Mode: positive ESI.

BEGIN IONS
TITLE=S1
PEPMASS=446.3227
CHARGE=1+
57.071 89 C4H9+
74.097 999 C4H12N+
83.049 33
83.086 33
86.061 34
95.086 33
100.076 347 C5H10NO+
100.112 43 C6H14N+
111.045 56 C6H7O2+
114.055 90 C5H8NO2+
114.092 588 C6H12NO+
115.076 126 C6H11O2+
126.055 39
129.055 55 C6H9O3+
140.071 36
164.107 51 C10H14NO+
168.139 60 C10H18NO+
182.154 54 C11H20NO+
192.103 140 C11H14NO2+
196.133 366 C11H18NO2+
210.112 78 C11H16NO3+
210.148 172
228.160 125 C12H22NO3+
242.139 283 C12H20NO4+
323.198 167
341.208 53
355.222 56
373.234 293 C18H33N2O6+ loss of C4H11N
END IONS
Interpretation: Likely formula C22H40N2O6 ([M+NH4]+, ion C22H44N3O6+). This scan alone may not settle the call. RT = 258 s.
Possible structures for C22H40N2O6 [M+NH4]+ (probability): CC(C)(C)OC(=O)CCCCC(=O)NCCCCCC(=O)NCCCCCC(=O)O (in silico) (0.12); not listed (0.88)

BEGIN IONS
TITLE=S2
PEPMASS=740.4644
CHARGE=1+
73.065 28
87.045 169 C4H7O2+
89.060 999 C4H9O2+
107.071 21
131.071 31
133.086 383 C6H13O3+
177.112 78 C8H17O4+
END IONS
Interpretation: Likely HO-PEG16-OH, OCCOCCOCCOCCOCCOCCOCCOCCOCCOCCOCCOCCOCCOCCOCCOCCO (C32H66O17, [M+NH4]+). RT = 259 s.
Possible structures for C32H66O17 [M+NH4]+ (probability): HO-PEG16-OH, OCCOCCOCCOCCOCCOCCOCCOCCOCCOCCOCCOCCOCCOCCOCCOCCO (0.84); not listed (0.16)

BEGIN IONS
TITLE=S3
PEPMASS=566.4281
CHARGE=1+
57.071 30
62.935 41
69.071 40 C5H9+
74.097 258 C4H12N+
85.065 36 C5H9O+
96.081 233 C6H10N+
100.076 32
113.108 120 C6H13N2+
114.092 850 C6H12NO+
178.155 33
209.165 627 C12H21N2O+
226.191 178
227.175 62
228.159 240 C12H22NO3+
291.093 31
321.263 74
322.249 380
339.275 94
341.244 107 C18H33N2O4+
435.333 278 C24H43N4O3+ loss of C6H13NO2
452.362 55
453.340 110
548.418 646 C30H54N5O4+ loss of H2O
566.428 999 C30H56N5O5+ (precursor)
END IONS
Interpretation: Tentatively O=C1CCCCCNC(=O)CCCCCNC(=O)CCCCCNC(=O)CCCCCNC(=O)CCCCCN1 (C30H55N5O5, [M+H]+). RT = 259 s.
Possible structures for C30H55N5O5 [M+H]+ (probability): O=C1CCCCCNC(=O)CCCCCNC(=O)CCCCCNC(=O)CCCCCNC(=O)CCCCCN1 (0.58); not listed (0.42)

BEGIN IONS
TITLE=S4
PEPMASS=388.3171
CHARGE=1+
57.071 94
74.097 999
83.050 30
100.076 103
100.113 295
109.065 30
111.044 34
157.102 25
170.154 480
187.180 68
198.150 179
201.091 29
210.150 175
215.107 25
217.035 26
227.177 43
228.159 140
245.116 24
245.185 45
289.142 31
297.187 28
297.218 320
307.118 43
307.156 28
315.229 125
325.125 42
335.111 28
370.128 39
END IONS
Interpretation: Low-mass fragments fit 170.154 C10H20NO+, 100.113 C6H14N+, 100.076 C5H10NO+, 74.097 C4H12N+, 57.071 C4H9+. Candidate ion formulas, none certain: C20H42N3O4+ 0.09. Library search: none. RT = 260 s

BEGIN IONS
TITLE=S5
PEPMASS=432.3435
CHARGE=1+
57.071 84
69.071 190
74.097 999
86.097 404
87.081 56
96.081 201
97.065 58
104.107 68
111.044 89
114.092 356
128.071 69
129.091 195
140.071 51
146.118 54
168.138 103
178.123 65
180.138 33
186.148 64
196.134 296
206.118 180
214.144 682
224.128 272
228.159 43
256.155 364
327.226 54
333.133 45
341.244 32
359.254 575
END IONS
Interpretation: Low-mass fragments fit 146.118 C7H16NO2+, 140.071 C7H10NO2+, 129.091 C7H13O2+, 128.071 C6H10NO2+, 114.092 C6H12NO+, 111.044 C6H7O2+, 104.107 C5H14NO+, 97.065 C6H9O+, 96.081 C6H10N+, 87.081 C5H11O+, 86.097 C5H12N+, 74.097 C4H12N+, 69.071 C5H9+. Possible markers: 86.097 (leucine or isoleucine immonium). No formula scored well. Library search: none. RT = 260 s

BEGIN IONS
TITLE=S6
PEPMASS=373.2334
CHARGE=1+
69.071 101 C5H9+
96.081 215 C6H10N+
97.065 34
100.076 999 C5H10NO+
101.060 54 C5H9O2+
111.044 23
114.092 461 C6H12NO+
118.086 24
129.091 149 C7H13O2+
146.118 36
164.107 23
178.123 49 C11H16NO+ loss of C7H17NO5
180.138 27
192.102 42 C11H14NO2+ loss of C7H19NO4
200.128 34
206.118 140
224.128 218 C12H18NO3+ loss of C6H15NO3
228.122 34
228.159 84
256.154 156 C13H22NO4+ loss of C5H11NO2
373.234 56 C18H33N2O6+ (precursor)
END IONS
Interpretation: [M+H]+ of C18H32N2O6; a weak lead is O=C(O)CCCCNC(=O)CCCCCCC(=O)NCCCCC(=O)O or something close to it. RT = 262 s

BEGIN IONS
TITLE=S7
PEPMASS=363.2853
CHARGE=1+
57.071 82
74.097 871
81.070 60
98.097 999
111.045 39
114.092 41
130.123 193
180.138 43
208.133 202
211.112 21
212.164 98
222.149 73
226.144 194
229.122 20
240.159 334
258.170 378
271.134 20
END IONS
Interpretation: Low-mass fragments fit 130.123 C7H16NO+, 98.097 C6H12N+, 81.070 C6H9+, 74.097 C4H12N+. Candidate ion formulas, none certain: C18H39N2O5+ 0.44. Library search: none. RT = 262 s

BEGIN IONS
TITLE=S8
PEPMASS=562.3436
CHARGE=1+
64.079 37
74.097 311 C4H12N+
87.045 999 C4H7O2+
89.060 249 C4H9O2+
103.040 55 C4H7O3+
114.091 43 C6H12NO+
133.086 132 C6H13O3+
218.029 136
218.056 105
225.127 37
303.344 50
433.869 35
508.651 42
END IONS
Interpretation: Tentative composition C24H52NO13+. RT = 264 s

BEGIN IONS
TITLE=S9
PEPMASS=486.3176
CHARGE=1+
55.055 21
69.071 21
74.097 25
83.086 33
96.081 35
100.076 24
100.113 197 C6H14N+
111.044 69 C6H7O2+
114.092 999 C6H12NO+
128.071 98 C6H10NO2+
140.071 54 C7H10NO2+
182.154 250 C11H20NO+
209.165 84 C12H21N2O+
210.149 767 C12H20NO2+
214.143 28
224.128 29
227.175 53 C12H23N2O2+
228.159 175 C12H22NO3+
242.139 64 C12H20NO4+
245.186 88 C12H25N2O3+
336.229 34
337.212 182
341.244 69 C18H33N2O4+ loss of C6H11NO3
355.223 99 C18H31N2O5+ loss of C6H13NO2
358.270 24
468.307 77 C24H42N3O6+ loss of H2O
486.318 70 C24H44N3O7+ (precursor)
END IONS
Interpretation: [M+H]+ of C24H43N3O7; a weak lead is O=C(O)CCCCCNC(=O)CCCCCNC(=O)CCCCCNC(=O)CCCCC(=O)O or something close to it. RT = 264 s.
Possible structures for C24H43N3O7 [M+H]+ (probability): O=C(O)CCCCCNC(=O)CCCCCNC(=O)CCCCCNC(=O)CCCCC(=O)O (0.18); not listed (0.82)

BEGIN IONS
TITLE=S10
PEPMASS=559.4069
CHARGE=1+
69.071 21
74.097 59 C4H12N+
83.086 34
96.081 33
100.076 28
100.112 152 C6H14N+
111.044 58 C6H7O2+
114.092 999 C6H12NO+
115.076 30
128.071 92 C6H10NO2+
139.087 21
140.071 54 C7H10NO2+
182.154 205 C11H20NO+
206.118 26
209.165 113 C12H21N2O+
210.149 922 C12H20NO2+
224.128 33
227.175 57 C12H23N2O2+
228.159 213 C12H22NO3+
242.139 85 C12H20NO4+
245.186 150 C12H25N2O3+
336.228 40
337.212 312
341.244 87 C18H33N2O4+
355.222 240
358.270 34
468.307 215
486.317 323
END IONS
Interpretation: Likely formula C28H51N3O7 ([M+NH4]+, ion C28H55N4O7+). RT = 265 s

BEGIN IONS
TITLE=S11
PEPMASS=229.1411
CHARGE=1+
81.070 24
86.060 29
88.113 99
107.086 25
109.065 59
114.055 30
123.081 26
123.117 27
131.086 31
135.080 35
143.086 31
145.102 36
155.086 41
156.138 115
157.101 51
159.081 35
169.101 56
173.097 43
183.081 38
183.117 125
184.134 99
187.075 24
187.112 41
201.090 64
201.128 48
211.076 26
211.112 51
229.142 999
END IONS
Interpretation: Composition C10H22NaO4+; not identified further. Another ion of the same compound would help confirm this. RT = 265 s

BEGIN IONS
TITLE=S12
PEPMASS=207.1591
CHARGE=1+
55.055 130 C4H7+ loss of C6H16O4
57.071 312 C4H9+ loss of C6H14O4
59.050 419 C3H7O+ loss of C7H16O3
69.071 64 C5H9+ loss of C5H14O4
87.081 61 C5H11O+ loss of C5H12O3
89.060 999 C4H9O2+ loss of C6H14O2
91.055 45 C7H7+ loss of C3H16O4
93.070 52 C7H9+ loss of C3H14O4
101.097 94 C6H13O+ loss of C4H10O3
103.076 159 C5H11O2+ loss of C5H12O2
105.070 120 C8H9+ loss of C2H14O4
107.086 51 C8H11+ loss of C2H12O4
117.070 44
119.086 168 C9H11+ loss of CH12O4
121.101 50 C9H13+ loss of CH10O4
133.065 56
133.086 63 C6H13O3+ loss of C4H10O
133.101 164
137.096 50 C9H13O+ loss of CH10O3
143.086 44
147.081 125
147.118 102
161.060 83
161.096 203
161.132 96
165.091 54
189.091 71
189.128 58
END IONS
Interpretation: Likely Triethylene glycol monobutyl ether, CCCCOCCOCCOCCO or a close isomer (C10H22O4, [M+H]+). RT = 266 s.
Possible structures for C10H22O4 [M+H]+ (probability): Triethylene glycol monobutyl ether, CCCCOCCOCCOCCO (0.49); not listed (0.51)

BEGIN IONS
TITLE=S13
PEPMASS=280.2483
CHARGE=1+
55.055 31
57.071 92 C4H9+
67.055 34
69.070 21
74.097 999 C4H12N+
83.050 39
111.044 82
115.076 22
120.058 41
128.071 33
133.101 25
138.068 27
140.070 32
145.102 21
189.114 45
190.122 55
194.117 34
202.098 31
216.106 25
219.090 89
220.098 32
230.095 125
234.113 127
234.148 23
244.098 23
248.105 28
262.112 55
262.145 39
END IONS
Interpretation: Tentative composition C14H34NO4+. Another ion of the same compound would help confirm this. RT = 266 s

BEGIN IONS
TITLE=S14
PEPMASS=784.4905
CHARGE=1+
73.065 32
87.045 193 C4H7O2+
89.060 999 C4H9O2+
107.071 24
131.071 34
133.086 418 C6H13O3+
177.112 84 C8H17O4+
END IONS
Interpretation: Likely HO-PEG17-OH, OCCOCCOCCOCCOCCOCCOCCOCCOCCOCCOCCOCCOCCOCCOCCOCCOCCO (C34H70O18, [M+NH4]+). RT = 266 s.
Possible structures for C34H70O18 [M+NH4]+ (probability): HO-PEG17-OH, OCCOCCOCCOCCOCCOCCOCCOCCOCCOCCOCCOCCOCCOCCOCCOCCOCCO (0.87); not listed (0.13)

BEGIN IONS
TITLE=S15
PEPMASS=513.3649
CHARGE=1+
55.055 43 C4H7+
60.045 39
72.045 74 C3H6NO+
74.097 127 C4H12N+
83.086 69 C6H11+
100.113 444 C6H14N+
111.045 62 C6H7O2+
114.092 150 C6H12NO+
128.071 124 C6H10NO2+
140.071 52 C7H10NO2+
142.123 667 C8H16NO+
159.149 85 C8H19N2O+
182.154 254 C11H20NO+
209.165 105 C12H21N2O+
210.149 999 C12H20NO2+
226.193 27
227.175 59 C12H23N2O2+
228.159 240
245.187 66 C12H25N2O3+
268.201 79
269.186 293 C14H25N2O3+
336.227 51
337.213 189 C18H29N2O4+ loss of C8H20N2O2
355.224 70 C18H31N2O5+ loss of C8H18N2O
368.289 82
385.317 51
495.354 148
513.367 118 C26H49N4O6+ (precursor)
END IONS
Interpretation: Tentative composition C26H49N4O6+. RT = 267 s

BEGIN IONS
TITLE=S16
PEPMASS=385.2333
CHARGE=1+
69.071 257 C5H9+
74.097 172 C4H12N+
83.050 102 C5H7O+
95.050 215 C6H7O+
96.081 619 C6H10N+
97.065 126 C6H9O+
109.066 64 C7H9O+
111.045 157 C6H7O2+
112.076 532 C6H10NO+
113.060 112 C6H9O2+
114.092 999 C6H12NO+
128.071 92 C6H10NO2+
129.091 368 C7H13O2+
130.086 92 C6H12NO2+
140.070 152 C7H10NO2+
146.118 176 C7H16NO2+
178.122 146 C11H16NO+
194.118 131 C11H16NO2+ loss of C8H17NO4
199.112 74 C14H15O+ loss of C5H18N2O5
204.102 64 C12H14NO2+ loss of C7H19NO4
206.118 338 C12H16NO2+ loss of C7H17NO4
212.129 163 C11H18NO3+ loss of C8H15NO3
222.113 297 C12H16NO3+ loss of C7H17NO3
224.128 581 C12H18NO3+ loss of C7H15NO3
228.160 249 C12H22NO3+ loss of C7H11NO3
240.123 954 C12H18NO4+ loss of C7H15NO2
256.154 441 C13H22NO4+ loss of C6H11NO2
385.233 237 C19H33N2O6+ (precursor)
END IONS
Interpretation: Likely formula C19H32N2O6 ([M+H]+, ion C19H33N2O6+). RT = 267 s

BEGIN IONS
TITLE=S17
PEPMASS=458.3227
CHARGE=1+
57.071 88 C4H9+
69.070 37
74.097 999 C4H12N+
86.062 40
95.049 49 C6H7O+
96.081 55 C6H10N+
99.109 31
111.043 42
112.076 75 C6H10NO+
114.091 148 C6H12NO+
119.085 37
121.158 36
129.091 64 C7H13O2+
145.102 39
163.076 41 C10H11O2+
194.117 43 C11H16NO2+
196.132 44
206.118 54 C12H16NO2+
220.862 117
222.114 53 C12H16NO3+
224.127 86
240.124 233 C12H18NO4+
256.153 128
359.149 45
385.232 151
405.155 62
430.925 39
END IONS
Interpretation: Likely formula C23H43N3O6 ([M+H]+, ion C23H44N3O6+). This scan alone may not settle the call. RT = 268 s

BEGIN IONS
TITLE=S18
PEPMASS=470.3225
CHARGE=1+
74.097 351 C4H12N+
81.070 181 C6H9+
83.086 43 C6H11+
85.065 41 C5H9O+
98.097 271 C6H12N+
99.081 125 C6H11O+
100.076 42 C5H10NO+
100.112 248 C6H14N+
111.045 82 C6H7O2+
116.107 142 C6H14NO+
128.071 119 C6H10NO2+
140.070 59 C7H10NO2+
164.143 40 C11H18N+
182.154 342 C11H20NO+
198.149 468 C11H20NO2+
209.165 100 C12H21N2O+
210.149 999 C12H20NO2+
219.276 37
226.144 549 C12H20NO3+
227.175 71 C12H23N2O2+
228.160 229 C12H22NO3+
245.186 95
325.248 77
336.228 35
337.212 211 C18H29N2O4+ loss of C6H15NO2
355.223 96 C18H31N2O5+ loss of C6H13NO
452.311 91
470.323 51 C24H44N3O6+ (precursor)
END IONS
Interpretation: Likely formula C24H43N3O6 ([M+H]+, ion C24H44N3O6+). RT = 268 s

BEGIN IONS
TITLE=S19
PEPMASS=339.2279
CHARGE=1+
55.055 36
56.050 41 C3H6N+
82.066 124 C5H8N+
83.050 38
83.086 26
97.065 26
98.061 38
98.097 108 C6H12N+
110.060 953 C6H8NO+
111.044 93 C6H7O2+
112.076 27
114.092 39
115.076 43 C6H11O2+
138.128 35
159.117 34
161.096 30
173.096 29
180.138 999 C11H18NO+ loss of C7H13NO3
187.112 32
191.107 27
197.165 205 C11H21N2O+ loss of C7H10O3
215.107 33
229.123 40 C15H17O2+ loss of C3H14N2O2
233.116 35
275.129 43
307.202 222 C17H27N2O3+ loss of CH4O
321.134 33
339.230 41 C18H31N2O4+ (precursor)
END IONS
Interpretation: Likely formula C18H30N2O4 ([M+H]+, ion C18H31N2O4+). RT = 269 s

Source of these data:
Source given for the study: environmental samples
MS platform: Q Exactive
Material: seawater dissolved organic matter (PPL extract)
Method: LC-MS/MS positive mode, Q Exactive
Setting: shipboard incubation experiment
Study: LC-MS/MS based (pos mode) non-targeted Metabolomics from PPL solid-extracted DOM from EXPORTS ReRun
Keywords: dom, EXPORTS, Marine Metabolomics
